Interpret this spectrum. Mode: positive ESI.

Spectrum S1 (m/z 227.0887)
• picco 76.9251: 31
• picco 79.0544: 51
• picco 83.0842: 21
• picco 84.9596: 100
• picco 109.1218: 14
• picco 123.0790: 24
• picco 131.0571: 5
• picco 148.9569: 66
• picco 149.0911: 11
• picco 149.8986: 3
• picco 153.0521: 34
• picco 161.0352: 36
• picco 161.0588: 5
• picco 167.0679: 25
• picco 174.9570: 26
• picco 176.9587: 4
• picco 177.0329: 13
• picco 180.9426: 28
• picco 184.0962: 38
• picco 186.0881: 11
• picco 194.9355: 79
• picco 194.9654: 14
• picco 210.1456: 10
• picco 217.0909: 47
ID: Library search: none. No formula scored well. Neutral losses: C2H4O2 to 167.0679. Observed at 9.3 min.

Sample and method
Species: Mus musculus
MS platform: 6545 Q-TOF LC/MS
Study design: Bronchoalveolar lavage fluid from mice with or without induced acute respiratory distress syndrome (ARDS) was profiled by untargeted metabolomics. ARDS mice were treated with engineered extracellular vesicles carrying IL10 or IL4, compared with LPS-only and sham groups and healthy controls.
Treatment: LPS-induced ARDS, no EV
Health: ARDS model
Material: bronchoalveolar lavage fluid
Latitude and longitude as deposited: 40.00 N, 83.02 W
Extract: chloroform-methanol-water (1:3:1)
Title: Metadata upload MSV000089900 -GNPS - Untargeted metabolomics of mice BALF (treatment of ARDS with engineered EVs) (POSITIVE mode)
